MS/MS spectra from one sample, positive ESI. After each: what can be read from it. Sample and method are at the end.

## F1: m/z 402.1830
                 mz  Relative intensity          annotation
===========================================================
           402.1823                 139 C23H29ClNO3+ precursor
           265.0605                  36
           239.0463                  44
           215.0293                  38
           213.0297                 113       C10H10ClO3+
           203.1660                  50
           201.0129                 287
           200.0202                  90
           199.1484                  35
           199.0148                1000         C9H8ClO3+
           196.9997                  94
           188.1435                  84
           187.1463                  54           C14H19+
           171.1160                  39
           165.0512                  51
           162.1276                  71
           148.1135                  43
           136.1116                  69           C9H14N+
           134.0970                  35
           133.0986                  34
           109.0986                  33
            97.0639                  45            C6H9O+
Call: Ion formula probably C23H29ClNO3+. Observed at 239 s.

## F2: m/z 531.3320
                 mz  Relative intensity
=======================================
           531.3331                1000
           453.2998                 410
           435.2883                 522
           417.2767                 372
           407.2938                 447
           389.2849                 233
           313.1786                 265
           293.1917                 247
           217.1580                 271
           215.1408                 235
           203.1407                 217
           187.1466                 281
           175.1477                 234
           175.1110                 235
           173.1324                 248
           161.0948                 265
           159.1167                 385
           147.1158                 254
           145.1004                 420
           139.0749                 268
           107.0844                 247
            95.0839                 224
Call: By mass alone: 147.1158 C11H15+, 145.1004 C11H13+, 139.0749 C8H11O2+, 107.0844 C8H11+. Formula: undetermined. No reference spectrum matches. Observed at 241 s.

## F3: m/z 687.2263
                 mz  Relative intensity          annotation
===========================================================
           687.2242                 197 C32H40NaO15+ precursor
           583.1814                  73
           498.1411                  39
           497.1415                 146
           495.1759                  36
           494.1702                 226
           493.1685                1000        C24H29O11+
           491.1510                  60
           407.1279                  91       C18H24NaO9+
           390.1254                 168
           389.1203                 653         C20H21O8+
           321.0931                  80
           304.0859                 134
           303.0829                 733
           285.0745                  70         C16H13O5+
           274.2734                  38
           217.0471                 185          C12H9O4+
           214.0757                  44
           213.0714                 254        C8H14NaO5+
           199.0357                  37
           195.0632                  87         C10H11O4+
           177.0528                  38
Call: Ion formula probably C32H40NaO15+. Observed at 244 s.
Chance of each structure for C32H40O15 [M+Na]+: 0.14 15G256beta-2, CC(O)CC(=O)OC(C)Cc1cc(O)cc(O)c1C(=O)OC(C)CC(=O)OC(C)Cc1cc(O)cc(O)c1C(=O)OC(C)CC(=O)O; 0.86 none of these

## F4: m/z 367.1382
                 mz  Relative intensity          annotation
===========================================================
           365.1906                 185
           365.1159                  63
           324.1330                 135
           307.1528                  74
           236.0824                 141        C16H12O2+•
           223.0946                  57         C12H15O4+
           213.0614                  91
           209.0759                 134
           195.0637                 285         C10H11O4+
           193.0836                  57         C11H13O3+
           179.0657                  61
           178.0593                 139
           177.0854                  75
           177.0532                1000          C10H9O3+
           167.0618                  85
           165.0525                 226           C9H9O3+
           153.0895                  70          C9H13O2+
           150.0632                  70
           149.0588                 456           C9H9O2+
           123.0790                  90           C8H11O+
           123.0394                 138
            97.0636                  58            C6H9O+
Call: Ion formula probably C18H23O8+. Observed at 251 s.

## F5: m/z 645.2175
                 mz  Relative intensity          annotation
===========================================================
           365.1219                  75         C18H21O8+
           196.0675                 111
           195.0642                1000         C10H11O4+
           177.0535                 288          C10H9O3+
           167.0687                  34
           149.0586                  46           C9H9O2+
Call: Ion formula probably C32H37O14+. Observed at 253 s.
Chance of each structure: 0.04 15G256omicron, CC(O)Cc1cc(O)cc(O)c1C(=O)OC(C)CC(=O)OC(C)Cc1cc(O)cc(O)c1C(=O)OC(C)CC(=O)OC1COC(=O)C1 as [M+H-H2O]+; 0.04 CC1Cc2cc(O)cc(O)c2C(=O)OC(C)CC(=O)OCC(O)CC(=O)OC(C)Cc2cc(O)cc(O)c2C(=O)OC(C)CC(=O)O1 as [M+H-H2O]+; 0.04 CC1Cc2cc(O)cc(O)c2C(=O)OC(C)CC(=O)OC(C)Cc2cc(O)cc(O)c2C(=O)OC(C)CC(=O)OC(CO)CC(=O)O1 as [M+H-H2O]+; 0.03 C=C1CC(=O)OC(C)Cc2cc(O)cc(O)c2C(=O)OC(C)CC(=O)OC(C)Cc2cc(O)cc(O)c2C(=O)OC(C)CC(=O)O1 as [M+H]+ (in silico); 0.85 none of these

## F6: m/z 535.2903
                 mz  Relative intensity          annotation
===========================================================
           374.2416                  34
           373.2371                 134
           356.2307                  33
           355.2260                 126
           345.2419                  62
           221.1895                  40
           205.0851                  38
           191.1784                  37
           177.1631                  57           C13H21+
           166.0568                 101
           165.0536                1000           C9H9O3+
           163.0378                  34
           137.0586                 105           C8H9O2+
Call: Ion formula probably C29H43O9+. Observed at 255 s.

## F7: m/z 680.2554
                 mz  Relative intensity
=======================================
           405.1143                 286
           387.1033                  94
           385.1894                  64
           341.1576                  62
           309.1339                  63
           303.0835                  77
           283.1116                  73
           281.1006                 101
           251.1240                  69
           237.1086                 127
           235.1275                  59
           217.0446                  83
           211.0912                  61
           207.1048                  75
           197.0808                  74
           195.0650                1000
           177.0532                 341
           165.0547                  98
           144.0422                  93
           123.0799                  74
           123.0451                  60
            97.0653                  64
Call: Ion formula C32H42NO15+; adduct and structure open. Another ion of the same compound would help confirm this. Observed at 256 s.

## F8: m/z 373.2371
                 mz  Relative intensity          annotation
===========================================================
           357.0995                  56
           329.1022                  56
           311.0896                  47
           231.1017                 130
           203.0702                  49
           166.0571                  87
           165.0538                1000           C9H9O3+
           163.0383                 143           C9H7O3+
           139.1111                 111           C9H15O+
           137.0582                  40           C8H9O2+
           121.0993                  43            C9H13+
            97.0639                  76            C6H9O+
Call: Ion C23H33O4+, likely [M+H]+ of C23H32O4; structure open. Observed at 257 s.
Chance of each structure for C23H32O4 [M+H]+: 0.23 LL-Z1272.Episilon, CC(=CCc1c(O)cc(C)c(C=O)c1O)CCC1(C)C(C)CCC(=O)C1C; 0.17 Cc1cc(O)c2c(c1C=O)OC1(C2)C(C)CCC2C(C)(C)C(O)CCC21C; 0.05 CC1=C(Cc2c(O)cc(C)c(C=O)c2O)C2(C)CCC(O)C(C)(C)C2CC1; 0.55 none of these

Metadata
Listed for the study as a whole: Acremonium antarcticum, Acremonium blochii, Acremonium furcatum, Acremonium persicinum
Acquired on: impact HD
Preparation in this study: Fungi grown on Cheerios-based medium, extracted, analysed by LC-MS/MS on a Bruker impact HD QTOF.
Method: LC-MS/MS, Bruker impact HD
Medium: Cheerios-based medium
Data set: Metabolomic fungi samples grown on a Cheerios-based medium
Tags: Metabolomic, fungi, Microbes, Cheerios
